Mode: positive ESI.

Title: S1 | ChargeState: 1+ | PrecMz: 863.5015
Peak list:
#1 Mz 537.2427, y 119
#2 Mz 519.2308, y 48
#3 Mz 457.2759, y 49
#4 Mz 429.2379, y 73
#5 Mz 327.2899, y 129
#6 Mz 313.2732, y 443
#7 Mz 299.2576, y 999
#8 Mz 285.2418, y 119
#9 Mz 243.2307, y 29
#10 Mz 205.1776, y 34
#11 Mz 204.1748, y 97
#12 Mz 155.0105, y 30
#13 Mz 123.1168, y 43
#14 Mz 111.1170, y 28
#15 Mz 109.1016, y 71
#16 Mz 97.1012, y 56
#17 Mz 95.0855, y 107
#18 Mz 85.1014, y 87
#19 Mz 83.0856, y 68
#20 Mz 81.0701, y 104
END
Fragments with one fitting formula: 97.1012 C7H13+, 85.1014 C6H13+, 83.0856 C6H11+. Observed at 5.4 min.

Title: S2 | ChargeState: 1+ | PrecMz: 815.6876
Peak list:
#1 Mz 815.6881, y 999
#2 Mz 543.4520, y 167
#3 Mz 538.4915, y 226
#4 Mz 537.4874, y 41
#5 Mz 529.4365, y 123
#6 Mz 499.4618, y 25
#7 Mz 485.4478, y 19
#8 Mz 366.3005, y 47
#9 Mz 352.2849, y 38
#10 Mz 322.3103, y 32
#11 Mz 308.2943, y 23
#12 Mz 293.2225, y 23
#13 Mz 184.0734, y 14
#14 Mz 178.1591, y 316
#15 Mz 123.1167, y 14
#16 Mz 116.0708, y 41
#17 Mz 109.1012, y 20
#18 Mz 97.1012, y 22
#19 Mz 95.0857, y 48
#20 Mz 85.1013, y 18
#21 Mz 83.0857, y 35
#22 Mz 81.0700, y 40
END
Fragments with one fitting formula: 116.0708 C5H10NO2+, 97.1012 C7H13+, 85.1013 C6H13+, 83.0857 C6H11+. Observed at 5.5 min.

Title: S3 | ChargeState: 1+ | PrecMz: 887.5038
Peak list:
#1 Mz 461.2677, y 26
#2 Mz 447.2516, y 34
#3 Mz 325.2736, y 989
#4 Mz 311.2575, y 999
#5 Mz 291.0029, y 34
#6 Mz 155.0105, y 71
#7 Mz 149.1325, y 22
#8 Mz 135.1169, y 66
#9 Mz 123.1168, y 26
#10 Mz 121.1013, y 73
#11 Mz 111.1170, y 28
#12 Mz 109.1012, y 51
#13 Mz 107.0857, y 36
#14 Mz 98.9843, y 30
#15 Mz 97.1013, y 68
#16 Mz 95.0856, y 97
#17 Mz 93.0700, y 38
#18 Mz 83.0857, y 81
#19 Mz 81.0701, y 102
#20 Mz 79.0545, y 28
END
Ion formula probably C42H81O15P2+. Observed at 5.5 min.
Candidates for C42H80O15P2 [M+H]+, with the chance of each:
  CCCCCCC=CCCCCCCCC(=O)OCC(O)COP(=O)(O)OCC(O)COP(=O)(O)OCC(O)COC(=O)CCCCCCCC=CCCCCCCC (in silico) (11%)
  none of these (89%)
Annotated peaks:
  81.0701: C6H9+
  83.0857: C6H11+
  95.0856: C7H11+
  97.1013: C7H13+
  109.1012: C8H13+
  121.1013: C9H13+
  135.1169: C10H15+
  155.0105: C3H8O5P+
  311.2575: C19H35O3+
  325.2736: C20H37O3+

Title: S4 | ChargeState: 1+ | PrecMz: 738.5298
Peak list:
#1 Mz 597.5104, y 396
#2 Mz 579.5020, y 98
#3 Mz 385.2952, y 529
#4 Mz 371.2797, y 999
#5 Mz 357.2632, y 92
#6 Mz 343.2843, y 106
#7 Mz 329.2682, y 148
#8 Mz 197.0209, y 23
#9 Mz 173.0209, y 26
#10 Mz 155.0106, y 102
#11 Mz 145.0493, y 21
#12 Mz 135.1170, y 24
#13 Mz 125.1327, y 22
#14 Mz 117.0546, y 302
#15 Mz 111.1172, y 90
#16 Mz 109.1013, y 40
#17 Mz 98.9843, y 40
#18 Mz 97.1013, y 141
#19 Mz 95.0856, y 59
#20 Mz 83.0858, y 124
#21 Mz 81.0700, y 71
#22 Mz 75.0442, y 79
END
Ion formula probably C38H77NO10P+. Observed at 5.4 min.
Annotated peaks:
  75.0442: C3H7O2+
  81.0700: C6H9+
  83.0858: C6H11+
  95.0856: C7H11+
  97.1013: C7H13+
  98.9843: H4O4P+
  111.1172: C8H15+
  117.0546: C5H9O3+
  155.0106: C3H8O5P+
  329.2682: C19H37O4+
  343.2843: C20H39O4+
  357.2632: C20H37O5+
  371.2797: C21H39O5+
  385.2952: C22H41O5+
  579.5020: C36H67O5+
  597.5104: C36H69O6+

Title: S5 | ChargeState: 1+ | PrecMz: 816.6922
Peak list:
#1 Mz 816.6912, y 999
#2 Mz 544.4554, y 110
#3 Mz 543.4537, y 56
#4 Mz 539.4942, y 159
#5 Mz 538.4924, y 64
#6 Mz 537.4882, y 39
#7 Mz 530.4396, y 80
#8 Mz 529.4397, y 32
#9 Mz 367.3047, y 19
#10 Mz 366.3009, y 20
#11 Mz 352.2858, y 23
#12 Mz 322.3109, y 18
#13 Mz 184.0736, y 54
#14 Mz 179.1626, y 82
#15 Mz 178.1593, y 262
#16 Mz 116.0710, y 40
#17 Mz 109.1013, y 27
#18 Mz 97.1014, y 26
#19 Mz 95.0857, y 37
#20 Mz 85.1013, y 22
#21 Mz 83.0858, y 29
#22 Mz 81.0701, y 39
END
Fragments with one fitting formula: 116.0710 C5H10NO2+, 97.1014 C7H13+, 85.1013 C6H13+, 83.0858 C6H11+. Observed at 5.4 min.

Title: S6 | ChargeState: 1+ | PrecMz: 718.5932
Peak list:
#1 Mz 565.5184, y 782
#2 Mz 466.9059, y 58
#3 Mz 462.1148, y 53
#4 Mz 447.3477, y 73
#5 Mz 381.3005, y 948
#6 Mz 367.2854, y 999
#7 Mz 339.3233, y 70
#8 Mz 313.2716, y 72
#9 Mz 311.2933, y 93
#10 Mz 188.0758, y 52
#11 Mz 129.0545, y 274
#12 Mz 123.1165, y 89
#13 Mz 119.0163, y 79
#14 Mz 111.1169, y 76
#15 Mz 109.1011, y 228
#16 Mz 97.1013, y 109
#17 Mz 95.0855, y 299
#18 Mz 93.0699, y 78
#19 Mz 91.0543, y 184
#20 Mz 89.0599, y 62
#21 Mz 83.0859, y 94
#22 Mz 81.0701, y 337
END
Fragments with one fitting formula: 111.1169 C8H15+, 97.1013 C7H13+, 89.0599 C4H9O2+, 83.0859 C6H11+. Observed at 6.0 min.

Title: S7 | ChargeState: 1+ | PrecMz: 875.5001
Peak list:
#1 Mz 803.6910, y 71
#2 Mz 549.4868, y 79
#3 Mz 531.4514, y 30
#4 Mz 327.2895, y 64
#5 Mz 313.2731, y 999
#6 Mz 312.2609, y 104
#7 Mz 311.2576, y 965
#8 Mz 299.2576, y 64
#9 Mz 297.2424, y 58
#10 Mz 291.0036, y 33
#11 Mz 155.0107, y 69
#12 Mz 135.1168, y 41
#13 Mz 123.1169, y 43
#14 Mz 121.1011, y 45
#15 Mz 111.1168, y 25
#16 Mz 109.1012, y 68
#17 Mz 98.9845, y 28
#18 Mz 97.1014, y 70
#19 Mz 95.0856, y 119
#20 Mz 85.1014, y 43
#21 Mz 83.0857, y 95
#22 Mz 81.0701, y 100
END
[M+H]+ of C41H80O15P2; a weak lead is CCCCCCC=CCCCCCCCC(=O)OC(COC(=O)CCCCCCCCCCCCCCC)COP(=O)(O)OCC(O)COP(=O)(O)OCC(O)CO or something close to it. Observed at 5.5 min.
Candidates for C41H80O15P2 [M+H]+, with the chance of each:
  CCCCCCC=CCCCCCCCC(=O)OCC(O)COP(=O)(O)OCC(O)COP(=O)(O)OCC(O)COC(=O)CCCCCCCCCCCCCCC (21%)
  CCCCCCC=CCCCCCCCC(=O)OC(COC(=O)CCCCCCCCCCCCCCC)COP(=O)(O)OCC(O)COP(=O)(O)OCC(O)CO (13%)
  none of these (66%)
Annotated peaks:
  81.0701: C6H9+
  83.0857: C6H11+
  85.1014: C6H13+
  95.0856: C7H11+
  97.1014: C7H13+
  109.1012: C8H13+
  121.1011: C9H13+
  123.1169: C9H15+
  135.1168: C10H15+
  155.0107: C3H8O5P+
  297.2424: C18H33O3+
  299.2576: C18H35O3+
  311.2576: C19H35O3+
  313.2731: C19H37O3+
  327.2895: C20H39O3+

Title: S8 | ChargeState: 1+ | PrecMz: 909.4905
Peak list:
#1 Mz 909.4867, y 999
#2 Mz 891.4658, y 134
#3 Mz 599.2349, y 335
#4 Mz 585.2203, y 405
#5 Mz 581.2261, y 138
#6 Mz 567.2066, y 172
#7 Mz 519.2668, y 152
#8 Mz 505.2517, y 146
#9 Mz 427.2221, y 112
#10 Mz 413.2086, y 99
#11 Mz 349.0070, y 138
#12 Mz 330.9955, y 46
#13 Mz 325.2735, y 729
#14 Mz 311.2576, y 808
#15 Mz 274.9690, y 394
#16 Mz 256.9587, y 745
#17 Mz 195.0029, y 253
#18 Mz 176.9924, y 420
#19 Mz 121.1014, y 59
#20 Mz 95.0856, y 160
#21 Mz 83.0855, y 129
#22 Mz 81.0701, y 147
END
Ion formula probably C42H80NaO15P2+. Observed at 5.3 min.
Annotated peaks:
  81.0701: C6H9+
  83.0855: C6H11+
  95.0856: C7H11+
  121.1014: C9H13+
  176.9924: C3H7NaO5P+
  195.0029: C3H9NaO6P+
  567.2066: C22H42NaO11P2+
  909.4867: C42H80NaO15P2+ (precursor)

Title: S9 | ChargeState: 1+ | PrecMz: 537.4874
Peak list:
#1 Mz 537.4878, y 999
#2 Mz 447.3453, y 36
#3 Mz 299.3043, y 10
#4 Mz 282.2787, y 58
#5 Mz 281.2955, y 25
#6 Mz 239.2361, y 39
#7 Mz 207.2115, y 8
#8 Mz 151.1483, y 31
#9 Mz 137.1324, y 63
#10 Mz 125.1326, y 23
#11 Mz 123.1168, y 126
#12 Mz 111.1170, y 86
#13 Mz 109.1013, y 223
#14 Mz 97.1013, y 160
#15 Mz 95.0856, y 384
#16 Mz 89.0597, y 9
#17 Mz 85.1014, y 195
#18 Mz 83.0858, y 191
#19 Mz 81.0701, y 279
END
Fragments with one fitting formula: 125.1326 C9H17+, 111.1170 C8H15+, 97.1013 C7H13+, 85.1014 C6H13+, 83.0858 C6H11+. Tentative formulas, best first: C34H65O4+, score 0.49. Observed at 5.4 min.

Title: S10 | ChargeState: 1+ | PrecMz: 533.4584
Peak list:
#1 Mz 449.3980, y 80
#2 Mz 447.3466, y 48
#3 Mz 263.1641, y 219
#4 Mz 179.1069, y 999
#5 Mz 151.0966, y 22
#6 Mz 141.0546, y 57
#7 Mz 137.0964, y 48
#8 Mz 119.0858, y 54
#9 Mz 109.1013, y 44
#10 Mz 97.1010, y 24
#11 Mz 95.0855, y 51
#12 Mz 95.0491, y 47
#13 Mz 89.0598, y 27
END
Ion formula probably C34H61O4+. Observed at 5.6 min.
Annotated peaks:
  95.0491: C6H7O+
  95.0855: C7H11+
  109.1013: C8H13+
  119.0858: C9H11+
  137.0964: C9H13O+
  141.0546: C7H9O3+
  179.1069: C11H15O2+
  263.1641: C16H23O3+
  447.3466: C28H47O4+
  449.3980: C29H53O3+

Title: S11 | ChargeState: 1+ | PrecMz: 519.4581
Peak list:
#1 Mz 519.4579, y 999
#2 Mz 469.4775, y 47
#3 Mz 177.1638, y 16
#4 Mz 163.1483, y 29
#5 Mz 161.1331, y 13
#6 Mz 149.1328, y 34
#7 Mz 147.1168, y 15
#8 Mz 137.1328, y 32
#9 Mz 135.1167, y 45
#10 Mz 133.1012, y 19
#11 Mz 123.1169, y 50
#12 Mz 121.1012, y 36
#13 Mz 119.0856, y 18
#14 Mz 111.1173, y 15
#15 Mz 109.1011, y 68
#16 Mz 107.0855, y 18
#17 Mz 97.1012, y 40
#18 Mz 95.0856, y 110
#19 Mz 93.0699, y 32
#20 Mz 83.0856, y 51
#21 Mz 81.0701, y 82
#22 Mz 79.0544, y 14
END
Fragments with one fitting formula: 111.1173 C8H15+, 97.1012 C7H13+, 83.0856 C6H11+. Tentative formulas, best first: C37H59O+, score 0.35. Observed at 6.0 min.

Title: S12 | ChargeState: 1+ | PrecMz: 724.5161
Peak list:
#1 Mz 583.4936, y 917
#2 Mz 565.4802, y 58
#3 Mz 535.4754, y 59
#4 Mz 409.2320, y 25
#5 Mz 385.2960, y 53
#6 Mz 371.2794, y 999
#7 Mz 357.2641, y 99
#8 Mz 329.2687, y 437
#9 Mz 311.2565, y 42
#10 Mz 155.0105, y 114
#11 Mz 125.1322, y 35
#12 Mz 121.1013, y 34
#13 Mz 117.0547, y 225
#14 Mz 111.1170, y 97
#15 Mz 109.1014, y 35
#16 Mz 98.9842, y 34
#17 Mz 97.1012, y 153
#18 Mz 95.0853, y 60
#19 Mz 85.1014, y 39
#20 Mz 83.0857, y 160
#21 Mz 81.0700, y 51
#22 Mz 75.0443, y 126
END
Neutral losses: C2H8NO4P to 583.4936. Fragments with one fitting formula: 117.0547 C5H9O3+, 111.1170 C8H15+, 97.1012 C7H13+, 83.0857 C6H11+, 75.0443 C3H7O2+. Tentative formulas, best first: C37H75NO10P+, score 0.21; C44H70NO7+, score 0.15. Observed at 5.6 min.

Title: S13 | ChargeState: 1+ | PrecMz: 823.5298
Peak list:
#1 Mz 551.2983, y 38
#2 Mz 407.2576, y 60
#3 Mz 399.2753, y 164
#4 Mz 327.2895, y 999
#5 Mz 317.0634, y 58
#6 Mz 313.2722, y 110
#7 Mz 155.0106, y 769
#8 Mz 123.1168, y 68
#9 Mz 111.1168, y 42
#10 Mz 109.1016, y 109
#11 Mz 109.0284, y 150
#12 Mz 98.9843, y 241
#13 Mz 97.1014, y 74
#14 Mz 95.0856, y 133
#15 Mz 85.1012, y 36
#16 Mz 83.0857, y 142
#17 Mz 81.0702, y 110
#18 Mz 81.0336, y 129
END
Fragments with one fitting formula: 97.1014 C7H13+, 83.0857 C6H11+. Observed at 5.4 min.

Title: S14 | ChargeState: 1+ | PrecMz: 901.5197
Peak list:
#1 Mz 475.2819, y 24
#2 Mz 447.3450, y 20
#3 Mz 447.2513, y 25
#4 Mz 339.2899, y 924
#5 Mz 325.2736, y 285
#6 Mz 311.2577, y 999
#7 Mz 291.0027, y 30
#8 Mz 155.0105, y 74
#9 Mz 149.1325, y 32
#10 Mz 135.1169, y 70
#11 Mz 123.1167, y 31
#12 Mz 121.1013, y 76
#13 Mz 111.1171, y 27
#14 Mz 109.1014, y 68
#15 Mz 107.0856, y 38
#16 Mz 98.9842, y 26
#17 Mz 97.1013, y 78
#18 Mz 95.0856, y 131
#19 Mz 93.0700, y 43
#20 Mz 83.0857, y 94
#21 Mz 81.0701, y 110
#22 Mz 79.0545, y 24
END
Ion formula probably C43H83O15P2+. Observed at 5.5 min.
Annotated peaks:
  81.0701: C6H9+
  83.0857: C6H11+
  93.0700: C7H9+
  95.0856: C7H11+
  97.1013: C7H13+
  109.1014: C8H13+
  121.1013: C9H13+
  135.1169: C10H15+
  155.0105: C3H8O5P+
  311.2577: C19H35O3+
  325.2736: C20H37O3+
  339.2899: C21H39O3+

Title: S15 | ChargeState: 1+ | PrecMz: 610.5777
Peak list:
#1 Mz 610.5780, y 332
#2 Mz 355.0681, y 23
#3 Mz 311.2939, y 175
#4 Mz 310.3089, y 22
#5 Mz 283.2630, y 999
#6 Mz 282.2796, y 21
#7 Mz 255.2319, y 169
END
Ion formula probably C38H76NO4+. Observed at 5.7 min.
Candidates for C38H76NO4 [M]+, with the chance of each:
  bis(2-hexadecanoyloxyethyl)-dimethylazanium, CCCCCCCCCCCCCCCC(=O)OCC[N+](C)(C)CCOC(=O)CCCCCCCCCCCCCCC (36%)
  none of these (64%)
Annotated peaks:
  255.2319: C16H31O2+
  283.2630: C18H35O2+
  311.2939: C20H39O2+
  610.5780: C38H76NO4+ (precursor)

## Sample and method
Mass spectrometer: Q-Exactive
Study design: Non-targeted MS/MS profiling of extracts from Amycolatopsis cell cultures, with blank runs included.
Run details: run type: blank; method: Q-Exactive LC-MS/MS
Project: Amycolatopsis Extracts
